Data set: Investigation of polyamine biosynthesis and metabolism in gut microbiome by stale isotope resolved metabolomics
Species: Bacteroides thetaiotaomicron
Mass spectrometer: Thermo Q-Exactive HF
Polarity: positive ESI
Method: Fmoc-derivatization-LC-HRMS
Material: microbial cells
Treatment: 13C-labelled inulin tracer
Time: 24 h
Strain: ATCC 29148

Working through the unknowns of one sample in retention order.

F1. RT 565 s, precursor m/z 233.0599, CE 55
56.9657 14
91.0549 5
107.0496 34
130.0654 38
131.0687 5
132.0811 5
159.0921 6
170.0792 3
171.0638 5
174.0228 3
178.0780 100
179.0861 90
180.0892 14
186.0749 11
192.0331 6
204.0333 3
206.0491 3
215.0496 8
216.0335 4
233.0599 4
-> Low-mass fragments fit 130.0654 C9H8N+, 107.0496 C7H7O+, 91.0549 C7H7+. Often a marker: 130.0654 (indole methylene); isomers are possible. No formula scored well. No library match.

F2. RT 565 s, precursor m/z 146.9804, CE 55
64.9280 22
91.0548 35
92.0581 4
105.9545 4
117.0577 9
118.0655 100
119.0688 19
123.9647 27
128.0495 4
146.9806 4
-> No formula scored well. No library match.

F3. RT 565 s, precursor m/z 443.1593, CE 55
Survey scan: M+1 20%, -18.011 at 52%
84.9604 6
130.0654 19 C9H8N+
132.0447 7 C8H6NO+
157.0763 13 C10H9N2+
158.0603 18 C10H8NO+
175.0869 6 C10H11N2O+
178.0779 56 C14H10+•
179.0858 100 C14H11+
180.0891 8
241.0538 7
273.0435 7
-> Ion C26H23N2O5+, likely [M+H]+ of C26H22N2O5; structure open. Confidence 0.84.
Structure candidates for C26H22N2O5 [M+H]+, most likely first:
O=C(NC(CC1C(=O)Nc2ccccc21)C(=O)O)OCC1c2ccccc2-c2ccccc21 (0.46)
O=C(O)C1CC2(O)c3ccccc3NC2N1C(=O)OCC1c2ccccc2-c2ccccc21 (in silico) (0.06)
not listed (0.48)

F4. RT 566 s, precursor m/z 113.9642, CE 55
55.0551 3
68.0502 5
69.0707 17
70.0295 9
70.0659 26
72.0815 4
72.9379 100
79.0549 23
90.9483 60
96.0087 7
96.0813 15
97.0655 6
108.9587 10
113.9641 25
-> Reads as iron adduct ion (FeC2H4NO+). Confidence 0.97.

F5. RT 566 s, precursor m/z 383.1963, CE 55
118.0656 6 C8H8N+
130.0654 7 C9H8N+
132.0809 6 C9H10N+
144.0810 13 C10H10N+
146.0602 12 C9H8NO+
156.0810 33 C11H10N+
159.0918 4
165.0702 8 C13H9+
170.0601 4 C11H8NO+
178.0779 42 C14H10+•
179.0858 100 C14H11+
180.0890 7
183.0682 9
200.0708 9 C12H10NO2+ (loss of C10H17NO2)
201.0788 10
306.1277 9
-> Ion C22H27N2O4+, likely [M+H]+ of C22H26N2O4; structure open. Confidence 0.81. The spectrum may be mixed.
Structure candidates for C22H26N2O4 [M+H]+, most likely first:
CC(C)(C)OC(=O)C(CN)NC(=O)OCC1c2ccccc2-c2ccccc21 (0.14)
CC(C)(C)OC(=O)C(N)CNC(=O)OCC1c2ccccc2-c2ccccc21 (0.05)
not listed (0.81)

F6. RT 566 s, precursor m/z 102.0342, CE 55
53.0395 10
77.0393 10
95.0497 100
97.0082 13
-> No formula scored well. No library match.

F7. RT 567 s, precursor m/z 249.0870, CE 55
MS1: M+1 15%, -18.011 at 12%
115.0545 3
117.0577 4
118.0655 49 C8H8N+ (loss of C4H5NO4)
130.0655 23 C9H8N+ (loss of C3H5NO4)
132.0811 42 C9H10N+ (loss of C3H3NO4)
133.0843 4
142.0654 14 C10H8N+ (loss of C2H5NO4)
143.0731 9
144.0811 22 C10H10N+ (loss of C2H3NO4)
146.0602 100 C9H8NO+ (loss of C3H5NO3)
147.0635 5
159.0919 37 C10H11N2+ (loss of C2H2O4)
160.0756 5 C10H10NO+ (loss of C2H3NO3)
169.0764 3
170.0603 27 C11H8NO+ (loss of CH5NO3)
178.0779 5
179.0859 4
185.0711 3
188.0709 30 C11H10NO2+ (loss of CH3NO2)
203.1221 6
203.1337 4
-> [M+H]+ of C12H12N2O4; best candidate, uncertain: 2-(carboxyamino)-3-(1H-indol-3-yl)propanoic acid, O=C(O)NC(Cc1c[nH]c2ccccc12)C(=O)O. Likely class: Carboxylic acids and derivatives. Confidence 0.64.
Structure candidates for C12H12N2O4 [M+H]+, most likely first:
2-(carboxyamino)-3-(1H-indol-3-yl)propanoic acid, O=C(O)NC(Cc1c[nH]c2ccccc12)C(=O)O (0.64)
3-(2-amino-2-carboxyethyl)indole-1-carboxylic acid, NC(Cc1cn(C(=O)O)c2ccccc12)C(=O)O (0.03)
not listed (0.33)

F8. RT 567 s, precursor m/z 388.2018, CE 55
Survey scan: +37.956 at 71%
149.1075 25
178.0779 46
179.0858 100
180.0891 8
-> Formula candidates: C24H26N3O2+ (score 0.83, explains 82%); C16H30N5O4S+ (score 0.09, explains 90%). Top candidate: [M+H]+ of C24H25N3O2. If C24H26N3O2+: peaks explained: 179.0858 C14H11+, 149.1075 C9H13N2+. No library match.

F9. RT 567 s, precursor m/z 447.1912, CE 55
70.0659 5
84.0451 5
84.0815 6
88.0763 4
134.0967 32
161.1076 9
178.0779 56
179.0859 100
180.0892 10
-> Low-mass fragments fit 161.1076 C10H13N2+, 134.0967 C9H12N+, 84.0815 C5H10N+, 84.0451 C4H6NO+. Formula candidates: C26H27N2O5+ (score 0.28, explains 89%). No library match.

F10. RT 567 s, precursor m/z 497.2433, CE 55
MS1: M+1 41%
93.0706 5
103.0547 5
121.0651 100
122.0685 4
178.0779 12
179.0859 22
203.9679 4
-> Low-mass fragments fit 121.0651 C8H9O+, 103.0547 C8H7+. No formula scored well. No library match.

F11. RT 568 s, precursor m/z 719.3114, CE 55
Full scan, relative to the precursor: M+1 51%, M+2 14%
93.0704 6 C7H9+
103.0547 4
121.0652 55 C8H9O+
178.0780 34 C14H10+•
179.0858 100 C14H11+
180.0889 6
-> Tentative composition C46H43N2O6+. Confidence 0.50.
Structure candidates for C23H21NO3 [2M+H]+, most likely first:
9H-fluoren-9-ylmethyl N-[2-(4-hydroxyphenyl)ethyl]carbamate, O=C(NCCc1ccc(O)cc1)OCC1c2ccccc2-c2ccccc21 (in silico) (0.19)
not listed (0.81)

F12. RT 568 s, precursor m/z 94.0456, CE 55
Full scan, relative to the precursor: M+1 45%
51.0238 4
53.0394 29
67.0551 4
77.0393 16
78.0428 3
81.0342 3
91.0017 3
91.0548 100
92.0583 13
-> No formula scored well. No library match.

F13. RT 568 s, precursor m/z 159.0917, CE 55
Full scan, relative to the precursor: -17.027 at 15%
59.0500 4
70.0659 5 C4H8N+ (loss of C6H3N)
87.0447 4
97.0081 5
115.0546 18 C9H7+ (loss of CH4N2)
117.0577 19 C8H7N+•
118.0656 3
130.0654 33 C9H8N+ (loss of CH3N)
132.0810 100 C9H10N+ (loss of HCN)
133.0842 3
142.0653 25 C10H8N+ (loss of NH3)
159.0919 52 C10H11N2+ precursor
-> Ion C10H11N2+, likely [M+H]+ of C10H10N2; structure open. Confidence 0.80.
Structure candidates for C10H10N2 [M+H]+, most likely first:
1,2,3,4-tetrahydropyrrolo[2,3-b]indole, c1ccc2c3c([nH]c2c1)NCC3 (0.15)
not listed (0.85)

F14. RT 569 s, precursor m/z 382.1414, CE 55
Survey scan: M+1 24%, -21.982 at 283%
65.8842 15
81.0196 17
97.0776 15
106.0283 15 C6H4NO+
113.1389 15
123.0976 13
156.0810 32 C11H10N+
170.8440 13
172.9641 13
173.1868 15
178.0776 50 C14H10+•
179.0860 100 C14H11+
208.9945 15
209.0052 15
231.0325 15
306.3385 15
356.0692 15
-> Ion C23H21NNaO3+, likely [M+Na]+ of C23H21NO3; structure open. Likely class: Fluorenes. Another ion of the same compound would help confirm this. Confidence 0.90.

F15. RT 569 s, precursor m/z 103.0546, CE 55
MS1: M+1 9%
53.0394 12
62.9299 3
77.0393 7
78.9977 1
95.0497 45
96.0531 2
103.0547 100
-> The ion is C8H7+.

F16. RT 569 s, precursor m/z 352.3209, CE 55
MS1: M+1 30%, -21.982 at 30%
55.0551 16 C4H7+
57.0707 21 C4H9+
67.0550 41 C5H7+
69.0706 20 C5H9+
77.0424 10
79.0550 12 C6H7+
81.0706 48 C6H9+
83.0862 13 C6H11+
84.0815 13
91.0548 14 C7H7+
91.0579 9
93.0371 9
93.0705 17 C7H9+
95.0861 42 C7H11+
107.0859 11 C8H11+
109.1016 17 C8H13+
121.1015 10 C9H13+
123.1172 8 C9H15+
178.0780 51
179.0858 100
180.0891 9
228.0671 7
-> Ion C22H42NO2+, likely [M+NH4]+ of C22H38O2; structure open. Confidence 0.77.

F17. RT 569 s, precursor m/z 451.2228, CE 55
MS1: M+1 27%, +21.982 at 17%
70.0659 22 C4H8N+
86.0971 10 C5H12N+
116.0710 25 C5H10NO2+
178.0780 42 C14H10+•
179.0858 100 C14H11+
180.0890 5
-> [M+H]+ of C26H30N2O5; a weak lead is CC(C)CC(NC(=O)OCC1c2ccccc2-c2ccccc21)C(=O)N1CCCC1C(=O)O or something close to it. Confidence 0.51.
Structure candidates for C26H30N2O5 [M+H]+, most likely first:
CC(C)CC(NC(=O)OCC1c2ccccc2-c2ccccc21)C(=O)N1CCCC1C(=O)O (0.08)
CCC(C)C(NC(=O)OCC1c2ccccc2-c2ccccc21)C(=O)N1CCCC1C(=O)O (0.04)
not listed (0.88)

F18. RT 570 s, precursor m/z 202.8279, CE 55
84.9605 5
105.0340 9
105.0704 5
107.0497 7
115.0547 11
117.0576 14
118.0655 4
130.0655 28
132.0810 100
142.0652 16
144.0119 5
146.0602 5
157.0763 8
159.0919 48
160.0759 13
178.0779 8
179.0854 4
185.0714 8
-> No formula scored well. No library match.

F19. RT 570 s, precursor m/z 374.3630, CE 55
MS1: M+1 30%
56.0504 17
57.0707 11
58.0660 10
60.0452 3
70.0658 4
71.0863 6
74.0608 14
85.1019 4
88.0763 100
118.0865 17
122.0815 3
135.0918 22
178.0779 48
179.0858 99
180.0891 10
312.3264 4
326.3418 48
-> Tentative composition C22H48NO3+.

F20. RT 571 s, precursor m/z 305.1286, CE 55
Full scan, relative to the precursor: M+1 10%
83.0611 11 C4H7N2+
178.0779 69 C14H10+•
179.0858 100 C14H11+ (loss of C5H6N2O2)
180.0891 7
-> Tentative composition C19H17N2O2+. Possibly formed in the source. Confidence 0.78.

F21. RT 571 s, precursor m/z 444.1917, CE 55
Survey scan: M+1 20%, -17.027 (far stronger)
56.9656 3
84.9118 3
84.9603 25
102.9708 6
130.0653 6 C9H8N+
146.0602 6 C9H8NO+
157.0762 3
158.0601 3
178.0779 57 C14H10+•
179.0858 100 C14H11+
180.0891 12
192.0333 8
223.0440 3
238.0388 7
241.0537 22
253.0540 4
255.0329 8
259.0645 7
271.0640 4
273.0435 26
291.0535 5
304.8710 6
-> [M+NH4]+ of C26H22N2O4; probably O=C(NC(Cc1c[nH]c2ccccc12)C(=O)O)OCC1c2ccccc2-c2ccccc21 or a near isomer. Confidence 0.76.
Structure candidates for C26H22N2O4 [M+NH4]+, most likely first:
O=C(NC(Cc1c[nH]c2ccccc12)C(=O)O)OCC1c2ccccc2-c2ccccc21 (0.42)
NC(Cc1cn(C(=O)OCC2c3ccccc3-c3ccccc32)c2ccccc12)C(=O)O (0.05)
NC(Cc1c[nH]c2ccccc12)(C(=O)O)C(=O)OCC1c2ccccc2-c2ccccc21 (0.03)
not listed (0.50)

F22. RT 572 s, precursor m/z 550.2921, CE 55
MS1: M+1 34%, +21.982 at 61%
70.0659 12 C4H8N+
86.0971 6 C5H12N+
116.0709 16 C5H10NO2+
178.0779 39 C14H10+•
179.0857 100 C14H11+
180.0891 8
-> Tentative composition C31H40N3O6+. Confidence 0.84.
